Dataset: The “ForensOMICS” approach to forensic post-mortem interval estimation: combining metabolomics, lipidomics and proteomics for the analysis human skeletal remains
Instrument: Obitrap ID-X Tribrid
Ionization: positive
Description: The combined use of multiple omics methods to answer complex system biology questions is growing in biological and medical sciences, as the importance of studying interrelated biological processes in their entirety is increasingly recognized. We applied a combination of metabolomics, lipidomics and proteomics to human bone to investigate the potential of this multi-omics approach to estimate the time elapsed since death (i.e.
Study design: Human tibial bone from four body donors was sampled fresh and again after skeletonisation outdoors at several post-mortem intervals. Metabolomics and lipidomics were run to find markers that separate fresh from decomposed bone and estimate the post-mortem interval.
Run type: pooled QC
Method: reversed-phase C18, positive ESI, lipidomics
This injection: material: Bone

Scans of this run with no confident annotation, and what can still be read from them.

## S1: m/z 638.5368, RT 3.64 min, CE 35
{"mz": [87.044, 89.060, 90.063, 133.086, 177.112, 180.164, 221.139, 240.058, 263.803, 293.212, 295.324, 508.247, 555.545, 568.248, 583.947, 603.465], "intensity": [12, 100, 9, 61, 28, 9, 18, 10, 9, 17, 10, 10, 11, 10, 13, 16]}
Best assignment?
Best ion formula, uncertain: C38H72NO6+. (p = 0.50) The spectrum may be mixed.
Annotated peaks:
87.044: C4H7O2+
293.212: C18H29O3+

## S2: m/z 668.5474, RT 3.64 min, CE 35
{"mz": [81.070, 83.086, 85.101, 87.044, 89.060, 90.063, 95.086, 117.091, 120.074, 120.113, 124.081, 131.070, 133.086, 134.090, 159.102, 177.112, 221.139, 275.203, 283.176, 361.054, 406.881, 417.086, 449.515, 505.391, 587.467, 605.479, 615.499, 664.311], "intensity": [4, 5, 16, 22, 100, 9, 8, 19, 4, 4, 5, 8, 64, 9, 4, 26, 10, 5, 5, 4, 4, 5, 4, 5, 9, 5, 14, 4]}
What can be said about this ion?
Best ion formula, uncertain: C39H74NO7+. (p = 0.53) The spectrum may be mixed.
Annotated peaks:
81.070: C6H9+
83.086: C6H11+
85.101: C6H13+
87.044: C4H7O2+
95.086: C7H11+
117.091: C6H13O2+
131.070: C6H11O3+
159.102: C8H15O3+
283.176: C12H27O7+
587.467: C37H63O5+
605.479: C37H65O6+
615.499: C39H67O5+

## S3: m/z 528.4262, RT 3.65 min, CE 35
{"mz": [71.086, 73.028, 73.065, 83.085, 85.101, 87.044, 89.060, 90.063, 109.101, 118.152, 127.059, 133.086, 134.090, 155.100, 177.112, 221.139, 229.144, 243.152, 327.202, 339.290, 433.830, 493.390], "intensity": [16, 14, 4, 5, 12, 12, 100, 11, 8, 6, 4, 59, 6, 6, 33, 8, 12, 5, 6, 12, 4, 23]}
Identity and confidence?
Best ion formula, uncertain: C30H58NO6+.
Annotated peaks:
71.086: C5H11+
73.028: C3H5O2+
73.065: C4H9O+
83.085: C6H11+
85.101: C6H13+
87.044: C4H7O2+
109.101: C8H13+
229.144: C12H21O4+
339.290: C21H39O3+
493.390: C30H53O5+

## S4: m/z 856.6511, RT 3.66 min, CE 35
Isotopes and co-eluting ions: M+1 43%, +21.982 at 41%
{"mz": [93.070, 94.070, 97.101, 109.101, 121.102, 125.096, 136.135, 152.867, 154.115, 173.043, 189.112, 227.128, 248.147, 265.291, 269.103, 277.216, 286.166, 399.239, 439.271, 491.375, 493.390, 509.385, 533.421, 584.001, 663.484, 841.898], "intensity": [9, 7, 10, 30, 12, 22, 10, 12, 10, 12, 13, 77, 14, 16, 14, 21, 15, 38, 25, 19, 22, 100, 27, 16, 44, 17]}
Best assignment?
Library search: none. No formula scored well. Low-mass fragments fit 125.096 C8H13O+, 121.102 C9H13+, 109.101 C8H13+, 97.101 C7H13+, 93.070 C7H9+.

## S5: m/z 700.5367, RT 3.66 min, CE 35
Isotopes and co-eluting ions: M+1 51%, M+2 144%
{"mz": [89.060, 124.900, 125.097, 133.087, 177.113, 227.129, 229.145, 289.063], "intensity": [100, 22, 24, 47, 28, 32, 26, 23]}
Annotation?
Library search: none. No formula scored well. Low-mass fragments fit 125.097 C8H13O+, 89.060 C4H9O2+.

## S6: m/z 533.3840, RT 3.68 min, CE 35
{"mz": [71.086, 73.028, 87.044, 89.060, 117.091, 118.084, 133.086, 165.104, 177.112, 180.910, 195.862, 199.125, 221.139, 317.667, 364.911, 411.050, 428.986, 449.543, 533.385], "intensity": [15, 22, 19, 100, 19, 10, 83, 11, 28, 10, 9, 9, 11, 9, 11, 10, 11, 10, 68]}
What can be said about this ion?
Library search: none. No formula scored well. Low-mass fragments fit 117.091 C6H13O2+, 89.060 C4H9O2+, 87.044 C4H7O2+, 73.028 C3H5O2+, 71.086 C5H11+. The spectrum may be mixed.

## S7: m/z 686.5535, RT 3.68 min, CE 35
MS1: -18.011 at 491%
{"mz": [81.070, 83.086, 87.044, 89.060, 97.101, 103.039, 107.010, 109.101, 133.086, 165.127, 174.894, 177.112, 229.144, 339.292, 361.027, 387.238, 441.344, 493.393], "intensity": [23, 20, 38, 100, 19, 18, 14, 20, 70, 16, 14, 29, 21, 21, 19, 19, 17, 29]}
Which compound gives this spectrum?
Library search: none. No formula scored well. Low-mass fragments fit 165.127 C11H17O+, 109.101 C8H13+, 103.039 C4H7O3+, 97.101 C7H13+, 89.060 C4H9O2+, 87.044 C4H7O2+, 83.086 C6H11+, 81.070 C6H9+.

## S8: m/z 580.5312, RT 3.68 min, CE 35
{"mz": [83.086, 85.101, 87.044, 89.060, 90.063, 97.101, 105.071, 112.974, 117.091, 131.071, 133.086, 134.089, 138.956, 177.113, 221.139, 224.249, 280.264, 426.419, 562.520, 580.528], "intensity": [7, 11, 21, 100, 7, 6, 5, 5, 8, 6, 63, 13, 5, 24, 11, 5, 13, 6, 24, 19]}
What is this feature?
Best ion formula, uncertain: C36H70NO4+. The call may need more than this one scan. (p = 0.74).
Annotated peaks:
83.086: C6H11+
85.101: C6H13+
87.044: C4H7O2+
97.101: C7H13+
105.071: C8H9+
117.091: C6H13O2+
131.071: C6H11O3+
280.264: C18H34NO+
562.520: C36H68NO3+
580.528: C36H70NO4+ (precursor)

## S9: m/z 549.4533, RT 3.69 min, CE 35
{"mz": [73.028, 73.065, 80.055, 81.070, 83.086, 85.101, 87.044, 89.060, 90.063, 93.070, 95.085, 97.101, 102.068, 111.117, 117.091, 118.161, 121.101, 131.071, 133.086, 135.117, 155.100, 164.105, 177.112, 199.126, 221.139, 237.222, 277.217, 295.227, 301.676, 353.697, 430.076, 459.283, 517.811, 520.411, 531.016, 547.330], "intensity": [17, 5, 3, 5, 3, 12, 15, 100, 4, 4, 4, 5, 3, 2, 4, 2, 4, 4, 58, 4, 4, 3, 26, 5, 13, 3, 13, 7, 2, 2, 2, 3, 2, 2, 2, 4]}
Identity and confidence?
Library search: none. No formula scored well. Low-mass fragments fit 89.060 C4H9O2+, 87.044 C4H7O2+, 85.101 C6H13+, 81.070 C6H9+, 73.028 C3H5O2+. The spectrum may be mixed.

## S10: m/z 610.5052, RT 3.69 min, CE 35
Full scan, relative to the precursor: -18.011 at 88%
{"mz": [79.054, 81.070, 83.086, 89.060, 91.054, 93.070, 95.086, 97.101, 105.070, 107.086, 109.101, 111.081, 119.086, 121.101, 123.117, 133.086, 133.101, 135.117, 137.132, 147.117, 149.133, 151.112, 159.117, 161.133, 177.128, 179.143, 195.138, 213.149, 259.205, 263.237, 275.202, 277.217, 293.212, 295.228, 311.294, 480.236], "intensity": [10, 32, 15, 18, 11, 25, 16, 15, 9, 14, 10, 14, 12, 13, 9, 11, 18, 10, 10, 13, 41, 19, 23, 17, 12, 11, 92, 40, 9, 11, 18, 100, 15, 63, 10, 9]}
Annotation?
Ion C36H68NO6+, likely [M+NH4]+ of C36H64O6; structure open. (p = 0.74).
Annotated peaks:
79.054: C6H7+
81.070: C6H9+
83.086: C6H11+
91.054: C7H7+
93.070: C7H9+
95.086: C7H11+
97.101: C7H13+
105.070: C8H9+
107.086: C8H11+
109.101: C8H13+
111.081: C7H11O+
119.086: C9H11+
121.101: C9H13+
123.117: C9H15+
135.117: C10H15+
137.132: C10H17+
147.117: C11H15+
149.133: C11H17+
151.112: C10H15O+
159.117: C12H15+
161.133: C12H17+
177.128: C12H17O+
179.143: C12H19O+
195.138: C12H19O2+
213.149: C12H21O3+
259.205: C18H27O+
263.237: C18H31O+
277.217: C18H29O2+
293.212: C18H29O3+
295.228: C18H31O3+
311.294: C20H39O2+

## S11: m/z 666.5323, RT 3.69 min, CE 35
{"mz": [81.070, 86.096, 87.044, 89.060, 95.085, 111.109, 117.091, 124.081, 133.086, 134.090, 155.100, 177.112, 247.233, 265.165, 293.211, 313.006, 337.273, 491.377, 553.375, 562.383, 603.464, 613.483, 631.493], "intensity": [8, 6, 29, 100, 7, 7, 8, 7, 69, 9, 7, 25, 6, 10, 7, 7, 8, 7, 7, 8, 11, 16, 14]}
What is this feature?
Best ion formula, uncertain: C39H72NO7+. The spectrum may be mixed.
Annotated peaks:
81.070: C6H9+
87.044: C4H7O2+
95.085: C7H11+
117.091: C6H13O2+
265.165: C12H25O6+
293.211: C18H29O3+
337.273: C21H37O3+
603.464: C37H63O6+
613.483: C39H65O5+
631.493: C39H67O6+

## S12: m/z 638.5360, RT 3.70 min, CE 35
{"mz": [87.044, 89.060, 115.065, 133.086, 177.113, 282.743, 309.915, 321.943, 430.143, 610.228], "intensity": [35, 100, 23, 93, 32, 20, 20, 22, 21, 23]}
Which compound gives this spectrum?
Best ion formula, uncertain: C38H72NO6+. (p = 0.50) The spectrum may be mixed.
Annotated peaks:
87.044: C4H7O2+

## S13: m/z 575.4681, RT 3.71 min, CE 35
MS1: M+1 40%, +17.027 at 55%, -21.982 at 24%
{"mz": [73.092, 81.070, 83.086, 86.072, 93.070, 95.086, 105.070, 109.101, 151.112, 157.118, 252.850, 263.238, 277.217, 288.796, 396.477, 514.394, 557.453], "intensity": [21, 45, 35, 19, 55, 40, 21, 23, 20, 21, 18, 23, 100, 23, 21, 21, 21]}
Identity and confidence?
Best ion formula, uncertain: C36H63O5+. (p = 0.89).
Annotated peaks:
81.070: C6H9+
83.086: C6H11+
93.070: C7H9+
95.086: C7H11+
105.070: C8H9+
109.101: C8H13+
151.112: C10H15O+
263.238: C18H31O+
277.217: C18H29O2+

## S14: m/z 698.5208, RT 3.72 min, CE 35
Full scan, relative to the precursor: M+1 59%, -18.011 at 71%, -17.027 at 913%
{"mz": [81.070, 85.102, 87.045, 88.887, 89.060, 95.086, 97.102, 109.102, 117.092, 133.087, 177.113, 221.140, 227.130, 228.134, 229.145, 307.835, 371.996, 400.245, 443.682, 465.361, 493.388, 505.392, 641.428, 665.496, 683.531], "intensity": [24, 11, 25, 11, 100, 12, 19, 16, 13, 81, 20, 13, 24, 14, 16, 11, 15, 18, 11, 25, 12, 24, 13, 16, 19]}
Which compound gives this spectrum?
Best ion formula, uncertain: C39H72NO9+. This scan alone may not settle the call.

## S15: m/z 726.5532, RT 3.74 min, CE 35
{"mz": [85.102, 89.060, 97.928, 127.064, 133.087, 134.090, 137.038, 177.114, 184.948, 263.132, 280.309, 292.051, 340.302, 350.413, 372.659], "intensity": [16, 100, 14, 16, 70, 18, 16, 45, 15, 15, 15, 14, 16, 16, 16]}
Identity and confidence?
Best ion formula, uncertain: C41H76NO9+. The spectrum may be mixed.
